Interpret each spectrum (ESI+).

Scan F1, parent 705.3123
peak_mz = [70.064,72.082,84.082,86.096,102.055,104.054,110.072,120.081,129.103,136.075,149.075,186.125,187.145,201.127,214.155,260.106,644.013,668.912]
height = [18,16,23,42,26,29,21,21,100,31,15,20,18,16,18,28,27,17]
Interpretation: Low-mass fragments fit 129.103 C6H13N2O+, 120.081 C8H10N+, 110.072 C5H8N3+, 102.055 C4H8NO2+, 86.096 C5H12N+, 72.082 C4H10N+. No formula scored well. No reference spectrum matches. Retention time: 239 s.

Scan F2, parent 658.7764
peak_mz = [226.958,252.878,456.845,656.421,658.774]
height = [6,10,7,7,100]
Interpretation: Reads as inorganic or metal-containing ion. Retention time: 583 s.

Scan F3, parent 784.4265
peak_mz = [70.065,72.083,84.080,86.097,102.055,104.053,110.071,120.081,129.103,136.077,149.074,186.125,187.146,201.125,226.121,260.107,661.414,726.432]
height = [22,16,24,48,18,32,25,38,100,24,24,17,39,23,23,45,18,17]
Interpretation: Low-mass fragments fit 136.077 C8H10NO+, 129.103 C6H13N2O+, 120.081 C8H10N+, 110.071 C5H8N3+, 102.055 C4H8NO2+, 86.097 C5H12N+, 84.080 C5H10N+, 70.065 C4H8N+. No formula scored well. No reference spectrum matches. Retention time: 237 s.

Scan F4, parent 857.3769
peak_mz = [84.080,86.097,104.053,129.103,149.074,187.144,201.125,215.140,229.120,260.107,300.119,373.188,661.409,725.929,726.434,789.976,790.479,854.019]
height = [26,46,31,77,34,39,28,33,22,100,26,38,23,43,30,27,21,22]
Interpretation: Low-mass fragments fit 129.103 C6H13N2O+, 86.097 C5H12N+, 84.080 C5H10N+. No formula scored well. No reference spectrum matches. Retention time: 238 s.

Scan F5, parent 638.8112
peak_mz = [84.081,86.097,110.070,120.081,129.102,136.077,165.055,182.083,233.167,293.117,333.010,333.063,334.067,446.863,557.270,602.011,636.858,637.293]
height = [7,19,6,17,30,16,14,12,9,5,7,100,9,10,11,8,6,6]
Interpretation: Low-mass fragments fit 120.081 C8H10N+, 86.097 C5H12N+, 84.081 C5H10N+. No formula scored well. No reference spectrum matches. Retention time: 229 s.

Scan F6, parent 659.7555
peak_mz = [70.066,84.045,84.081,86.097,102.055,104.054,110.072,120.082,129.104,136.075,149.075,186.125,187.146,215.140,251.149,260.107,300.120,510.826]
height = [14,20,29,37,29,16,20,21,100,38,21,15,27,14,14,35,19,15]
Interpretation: Low-mass fragments fit 120.082 C8H10N+, 102.055 C4H8NO2+, 86.097 C5H12N+, 84.081 C5H10N+, 84.045 C4H6NO+, 70.066 C4H8N+. No formula scored well. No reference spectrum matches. Retention time: 239 s.

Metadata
Source: Mus musculus
Mass spectrometer: impact
Preparation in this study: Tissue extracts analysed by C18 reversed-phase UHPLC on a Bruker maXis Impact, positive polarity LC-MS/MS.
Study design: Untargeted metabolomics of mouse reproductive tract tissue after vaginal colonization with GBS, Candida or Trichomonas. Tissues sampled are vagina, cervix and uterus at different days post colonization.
Sample: method: C18 RP-UHPLC positive maXis Impact; material: uterus
